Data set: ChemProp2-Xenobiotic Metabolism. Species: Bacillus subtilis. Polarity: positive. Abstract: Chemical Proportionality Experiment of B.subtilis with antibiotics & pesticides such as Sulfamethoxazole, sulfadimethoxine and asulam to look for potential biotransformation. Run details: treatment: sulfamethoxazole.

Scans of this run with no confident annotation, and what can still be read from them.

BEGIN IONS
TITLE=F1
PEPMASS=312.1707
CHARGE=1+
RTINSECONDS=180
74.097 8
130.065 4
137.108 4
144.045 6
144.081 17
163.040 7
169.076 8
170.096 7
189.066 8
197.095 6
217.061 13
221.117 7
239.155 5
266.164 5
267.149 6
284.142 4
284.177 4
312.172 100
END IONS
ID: Composition C18H22N3O2+; not identified further. This scan alone may not settle the call.
Peak assignments: 74.097 C4H12N+ | 130.065 C9H8N+ loss of C9H14N2O2 | 137.108 C8H13N2+ loss of C10H9NO2 | 144.045 C9H6NO+ loss of C9H16N2O | 144.081 C10H10N+ loss of C8H12N2O2 | 169.076 C11H9N2+ loss of C7H13NO2 | 170.096 C12H12N+ loss of C6H10N2O2 | 189.066 C10H9N2O2+ loss of C8H13N | 197.095 C12H11N3+• | 221.117 C11H15N3O2+• | 239.155 C16H19N2+ loss of C2H3NO2 | 267.149 C17H19N2O+ loss of CH3NO | 284.177 C17H22N3O+ loss of CO | 312.172 C18H22N3O2+ precursor

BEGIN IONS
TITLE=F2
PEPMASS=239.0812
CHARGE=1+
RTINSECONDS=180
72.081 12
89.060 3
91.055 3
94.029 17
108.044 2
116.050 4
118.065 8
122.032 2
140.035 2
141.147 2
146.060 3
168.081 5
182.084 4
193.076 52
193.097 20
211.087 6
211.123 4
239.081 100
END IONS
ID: Best ion formula, uncertain: C14H11N2O2+.
Peak assignments: 91.055 C7H7+ loss of C7H4N2O2 | 94.029 C5H4NO+ loss of C9H7NO | 108.044 C6H6NO+ loss of C8H5NO | 116.050 C8H6N+ loss of C6H5NO2 | 118.065 C8H8N+ loss of C6H3NO2 | 146.060 C9H8NO+ loss of C5H3NO | 168.081 C12H10N+ loss of C2HNO2 | 193.076 C13H9N2+ loss of CH2O2 | 211.087 C13H11N2O+ loss of CO | 239.081 C14H11N2O2+ precursor

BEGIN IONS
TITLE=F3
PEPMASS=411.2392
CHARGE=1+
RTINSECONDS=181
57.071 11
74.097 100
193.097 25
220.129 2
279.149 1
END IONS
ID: Best ion formula, uncertain: C23H31N4O3+. This ion alone may not settle the call.
Peak assignments: 57.071 C4H9+ | 74.097 C4H12N+ | 193.097 C10H13N2O2+

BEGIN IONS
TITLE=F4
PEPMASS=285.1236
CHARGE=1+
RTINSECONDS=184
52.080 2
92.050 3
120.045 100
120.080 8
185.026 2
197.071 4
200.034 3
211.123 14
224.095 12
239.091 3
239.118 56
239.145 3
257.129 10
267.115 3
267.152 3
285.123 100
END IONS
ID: Ion C16H17N2O3+, likely [M+H]+ of C16H16N2O3; structure open.
Peak assignments: 120.045 C7H6NO+ loss of C9H11NO2 | 120.080 C8H10N+ loss of C8H7NO3 | 211.123 C14H15N2+ loss of C2H2O3 | 224.095 C14H12N2O+• | 239.118 C15H15N2O+ loss of CH2O2 | 257.129 C15H17N2O2+ loss of CO | 285.123 C16H17N2O3+ precursor
Ranked candidates for C16H16N2O3 [M+H]+: Cc1ncccc1C(=O)NC(Cc1ccccc1)C(=O)O 0.13 | 2-[(4-aminobenzoyl)amino]-3-phenylpropanoic acid, Nc1ccc(C(=O)NC(Cc2ccccc2)C(=O)O)cc1 0.11 | something else 0.76

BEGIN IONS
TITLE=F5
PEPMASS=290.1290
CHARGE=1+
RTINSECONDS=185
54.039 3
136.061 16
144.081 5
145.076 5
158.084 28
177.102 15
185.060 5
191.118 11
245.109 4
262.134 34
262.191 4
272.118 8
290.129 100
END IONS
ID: Best ion formula, uncertain: C18H16N3O+.
Peak assignments: 144.081 C10H10N+ loss of C8H6N2O | 145.076 C9H9N2+ loss of C9H7NO | 158.084 C10H10N2+• | 262.134 C17H16N3+ loss of CO | 272.118 C18H14N3+ loss of H2O | 290.129 C18H16N3O+ precursor

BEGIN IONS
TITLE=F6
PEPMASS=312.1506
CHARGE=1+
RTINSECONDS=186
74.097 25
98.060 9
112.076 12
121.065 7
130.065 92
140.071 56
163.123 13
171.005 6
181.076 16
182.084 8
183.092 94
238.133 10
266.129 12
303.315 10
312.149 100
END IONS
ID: Fragments with one fitting formula: 130.065 C9H8N+, 112.076 C6H10NO+, 98.060 C5H8NO+, 74.097 C4H12N+. Often a marker: 130.065 (indole methylene); isomers are possible. Formula: undetermined. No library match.

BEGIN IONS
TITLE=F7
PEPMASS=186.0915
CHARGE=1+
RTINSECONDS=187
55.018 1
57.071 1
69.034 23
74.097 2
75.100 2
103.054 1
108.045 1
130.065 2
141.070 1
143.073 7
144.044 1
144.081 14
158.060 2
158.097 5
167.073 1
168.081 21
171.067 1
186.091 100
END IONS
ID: Ion C12H12NO+, likely [M+H]+ of C12H11NO; structure open.
Peak assignments: 55.018 C3H3O+ loss of C9H9N | 69.034 C4H5O+ loss of C8H7N | 130.065 C9H8N+ loss of C3H4O | 141.070 C11H9+ loss of CH3NO | 143.073 C10H9N+• | 144.044 C9H6NO+ loss of C3H6 | 144.081 C10H10N+ loss of C2H2O | 158.060 C10H8NO+ loss of C2H4 | 158.097 C11H12N+ loss of CO | 168.081 C12H10N+ loss of H2O | 186.091 C12H12NO+ precursor
Ranked candidates for C12H11NO [M+H]+: N-(2-ethynylphenyl)but-2-enamide, C#Cc1ccccc1NC(=O)C=CC 0.05 | 1-(1H-indol-3-yl)but-2-en-1-one, CC=CC(=O)c1c[nH]c2ccccc12 0.05 | something else 0.90

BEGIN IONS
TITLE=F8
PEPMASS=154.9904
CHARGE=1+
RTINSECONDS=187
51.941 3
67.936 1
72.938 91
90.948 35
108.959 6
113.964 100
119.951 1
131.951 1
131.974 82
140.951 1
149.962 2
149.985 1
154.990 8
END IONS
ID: Likely inorganic or metal-containing ion.

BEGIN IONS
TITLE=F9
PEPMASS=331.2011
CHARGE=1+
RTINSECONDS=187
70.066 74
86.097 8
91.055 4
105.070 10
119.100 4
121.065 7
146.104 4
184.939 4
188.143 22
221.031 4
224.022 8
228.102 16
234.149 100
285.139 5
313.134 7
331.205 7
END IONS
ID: Fragments with one fitting formula: 121.065 C8H9O+, 105.070 C8H9+, 86.097 C5H12N+. Formula: undetermined. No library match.

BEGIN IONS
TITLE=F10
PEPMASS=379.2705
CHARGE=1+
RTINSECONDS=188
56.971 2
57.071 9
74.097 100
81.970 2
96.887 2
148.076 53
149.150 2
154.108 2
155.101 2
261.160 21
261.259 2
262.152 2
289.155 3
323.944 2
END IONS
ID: Tentative formulas, best first: C20H35N4O3+ (59% of fragment height). Top candidate: [M+H]+ of C20H34N4O3. If C20H35N4O3+: assigned ions: 261.160 C15H21N2O2+, 148.076 C9H10NO+, 74.097 C4H12N+, 57.071 C4H9+. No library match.

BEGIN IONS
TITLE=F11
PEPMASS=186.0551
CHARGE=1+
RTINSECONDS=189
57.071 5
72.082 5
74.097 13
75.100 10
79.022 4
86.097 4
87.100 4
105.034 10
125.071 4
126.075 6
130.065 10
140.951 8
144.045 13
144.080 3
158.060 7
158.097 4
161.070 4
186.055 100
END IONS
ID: Best ion formula, uncertain: C11H8NO2+.

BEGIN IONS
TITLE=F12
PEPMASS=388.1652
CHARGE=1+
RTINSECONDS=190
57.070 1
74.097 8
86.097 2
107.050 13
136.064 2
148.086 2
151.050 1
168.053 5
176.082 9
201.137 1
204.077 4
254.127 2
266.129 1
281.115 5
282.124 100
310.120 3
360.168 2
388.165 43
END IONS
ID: Best ion formula, uncertain: C23H22N3O3+.
Peak assignments: 74.097 C4H12N+ | 107.050 C7H7O+ | 176.082 C9H10N3O+ | 282.124 C16H16N3O2+ loss of C7H6O | 388.165 C23H22N3O3+ precursor

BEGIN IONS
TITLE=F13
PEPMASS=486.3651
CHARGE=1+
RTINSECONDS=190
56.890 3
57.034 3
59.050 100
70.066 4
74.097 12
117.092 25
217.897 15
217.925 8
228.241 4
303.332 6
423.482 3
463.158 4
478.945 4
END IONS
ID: Best ion formula, uncertain: C23H52NO9+.
Peak assignments: 59.050 C3H7O+ | 117.092 C6H13O2+
Ranked candidates for C23H48O9 [M+NH4]+: CC(CO)OCC(C)OCC(C)OCC(C)OCC(C)OCC(C)OCC(C)OCCO (in silico) 0.11 | CC(O)COC(C)COC(C)COC(C)COC(C)COC(C)COC(C)COCCO (in silico) 0.03 | something else 0.86

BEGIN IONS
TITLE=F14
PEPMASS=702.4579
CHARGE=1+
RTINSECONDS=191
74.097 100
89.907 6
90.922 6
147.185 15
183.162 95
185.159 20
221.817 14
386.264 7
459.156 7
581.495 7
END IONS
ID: Fragments with one fitting formula: 74.097 C4H12N+. Tentative formulas, best first: C40H64NO9+ (44% of fragment height). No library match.

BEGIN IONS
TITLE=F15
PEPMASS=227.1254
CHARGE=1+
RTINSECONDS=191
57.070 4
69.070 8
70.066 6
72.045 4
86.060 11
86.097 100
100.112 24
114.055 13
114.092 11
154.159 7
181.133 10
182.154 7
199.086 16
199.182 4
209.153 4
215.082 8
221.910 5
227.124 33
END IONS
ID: Fragments with one fitting formula: 86.097 C5H12N+, 69.070 C5H9+. Often a marker: 86.097 (leucine or isoleucine immonium); isomers are possible. Formula: undetermined. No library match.

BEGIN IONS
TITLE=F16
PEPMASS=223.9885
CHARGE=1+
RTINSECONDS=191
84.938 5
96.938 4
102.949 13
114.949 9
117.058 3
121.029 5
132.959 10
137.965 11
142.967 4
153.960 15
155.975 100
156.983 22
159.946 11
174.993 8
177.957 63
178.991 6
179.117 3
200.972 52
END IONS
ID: Likely inorganic or metal-containing ion.

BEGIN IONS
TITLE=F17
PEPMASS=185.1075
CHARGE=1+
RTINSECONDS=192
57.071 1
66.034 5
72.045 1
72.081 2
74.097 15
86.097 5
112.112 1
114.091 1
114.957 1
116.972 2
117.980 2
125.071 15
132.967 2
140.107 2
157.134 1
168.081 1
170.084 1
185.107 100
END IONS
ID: Ion C12H13N2+, likely [M+H]+ of C12H12N2; structure open.

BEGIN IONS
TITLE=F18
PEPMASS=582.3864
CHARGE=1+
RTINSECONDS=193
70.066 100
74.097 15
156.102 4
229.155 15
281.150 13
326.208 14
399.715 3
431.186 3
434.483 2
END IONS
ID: Fragments with one fitting formula: 74.097 C4H12N+, 70.066 C4H8N+. Often a marker: 70.066 (proline immonium); isomers are possible. Formula: undetermined. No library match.

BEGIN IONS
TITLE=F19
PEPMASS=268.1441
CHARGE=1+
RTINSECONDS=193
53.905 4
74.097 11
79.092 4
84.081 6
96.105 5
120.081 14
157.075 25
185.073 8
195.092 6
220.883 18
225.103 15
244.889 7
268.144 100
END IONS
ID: Best ion formula, uncertain: C16H18N3O+. This scan alone may not settle the call.
Peak assignments: 74.097 C4H12N+ loss of C12H6N2O | 84.081 C5H10N+ loss of C11H8N2O | 120.081 C8H10N+ loss of C8H8N2O | 157.075 C10H9N2+ loss of C6H9NO | 195.092 C13H11N2+ loss of C3H7NO | 225.103 C14H13N2O+ loss of C2H5N | 268.144 C16H18N3O+ precursor
Ranked candidates for C16H17N3O [M+H]+: N-cyclopentyl-6-pyridin-2-ylpyridine-3-carboxamide, O=C(NC1CCCC1)c1ccc(-c2ccccn2)nc1 0.19 | something else 0.81

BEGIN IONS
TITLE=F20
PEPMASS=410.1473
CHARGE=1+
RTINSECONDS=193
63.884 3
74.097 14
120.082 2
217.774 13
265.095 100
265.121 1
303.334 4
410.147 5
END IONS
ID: Best ion formula, uncertain: C23H21N3NaO3+. This ion alone may not settle the call.
Peak assignments: 74.097 C4H12N+ | 265.095 C14H14N2NaO2+ loss of C9H7NO | 410.147 C23H21N3NaO3+ precursor

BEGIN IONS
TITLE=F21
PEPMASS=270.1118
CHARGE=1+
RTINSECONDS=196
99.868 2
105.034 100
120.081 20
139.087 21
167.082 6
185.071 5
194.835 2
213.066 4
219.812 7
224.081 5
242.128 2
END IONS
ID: Fragments with one fitting formula: 139.087 C7H11N2O+, 120.081 C8H10N+. Often a marker: 120.081 (phenylalanine immonium); isomers are possible. Tentative formulas, best first: C16H16NO3+ (42% of fragment height); C11H17ClN5O+ (55% of fragment height). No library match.

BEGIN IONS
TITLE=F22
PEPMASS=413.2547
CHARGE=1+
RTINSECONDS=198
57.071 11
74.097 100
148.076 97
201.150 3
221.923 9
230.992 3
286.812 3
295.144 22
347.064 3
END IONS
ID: Tentative formulas, best first: C23H33N4O3+ (65% of fragment height). Top candidate: [M+H]+ of C23H32N4O3. If C23H33N4O3+: assigned ions: 295.144 C18H19N2O2+, 148.076 C9H10NO+, 74.097 C4H12N+, 57.071 C4H9+. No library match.

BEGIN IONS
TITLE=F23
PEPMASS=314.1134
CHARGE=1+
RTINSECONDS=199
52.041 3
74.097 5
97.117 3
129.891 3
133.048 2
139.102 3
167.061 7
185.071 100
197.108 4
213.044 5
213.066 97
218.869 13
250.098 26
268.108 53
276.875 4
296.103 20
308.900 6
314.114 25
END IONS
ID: Tentatively CC(O)C(NC(=O)c1cc2c(cn1)[nH]c1ccccc12)C(=O)O (C16H15N3O4, [M+H]+).
Peak assignments: 167.061 C11H7N2+ loss of C5H9NO4 | 185.071 C11H9N2O+ loss of C5H7NO3 | 197.108 C13H13N2+ loss of C3H3NO4 | 213.066 C12H9N2O2+ loss of C4H7NO2 | 250.098 C15H12N3O+ loss of CH2O2 + H2O | 268.108 C15H14N3O2+ loss of CH2O2 | 296.103 C16H14N3O3+ loss of H2O | 314.114 C16H16N3O4+ precursor
Ranked candidates for C16H15N3O4 [M+H]+: CC(O)C(NC(=O)c1cc2c(cn1)[nH]c1ccccc12)C(=O)O 0.64 | something else 0.36

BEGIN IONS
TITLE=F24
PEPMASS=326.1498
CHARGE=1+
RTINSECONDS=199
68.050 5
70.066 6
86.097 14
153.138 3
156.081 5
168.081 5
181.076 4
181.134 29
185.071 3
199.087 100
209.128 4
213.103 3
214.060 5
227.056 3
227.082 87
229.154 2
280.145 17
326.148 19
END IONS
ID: [M+H]+ of C18H19N3O3, probably Cc1nc(C(=O)NC(C(=O)O)C(C)C)cc2c1[nH]c1ccccc12.
Peak assignments: 68.050 C4H6N+ | 70.066 C4H8N+ | 86.097 C5H12N+ | 156.081 C11H10N+ loss of C7H10N2O3 | 168.081 C12H10N+ loss of C6H10N2O3 | 199.087 C12H11N2O+ loss of C6H9NO2 | 214.060 C11H8N3O2+ loss of C7H12O | 227.082 C13H11N2O2+ loss of C5H9NO | 280.145 C17H18N3O+ loss of CH2O2 | 326.148 C18H20N3O3+ precursor
Ranked candidates for C18H19N3O3 [M+H]+: Cc1nc(C(=O)NC(C(=O)O)C(C)C)cc2c1[nH]c1ccccc12 0.74 | something else 0.26

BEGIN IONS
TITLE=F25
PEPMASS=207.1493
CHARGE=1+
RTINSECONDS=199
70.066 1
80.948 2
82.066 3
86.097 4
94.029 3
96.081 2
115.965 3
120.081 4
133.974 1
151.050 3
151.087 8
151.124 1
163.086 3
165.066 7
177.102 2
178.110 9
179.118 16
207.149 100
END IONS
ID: Best ion formula, uncertain: C12H19N2O+.
Peak assignments: 70.066 C4H8N+ loss of C8H11NO | 82.066 C5H8N+ loss of C7H11NO | 86.097 C5H12N+ loss of C7H7NO | 94.029 C5H4NO+ loss of C7H15N | 96.081 C6H10N+ loss of C6H9NO | 120.081 C8H10N+ loss of C4H9NO | 151.087 C8H11N2O+ loss of C4H8 | 151.124 C9H15N2+ loss of C3H4O | 163.086 C9H11N2O+ loss of C3H8 | 177.102 C10H13N2O+ loss of C2H6 | 178.110 C10H14N2O+• | 179.118 C10H15N2O+ loss of C2H4 | 207.149 C12H19N2O+ precursor
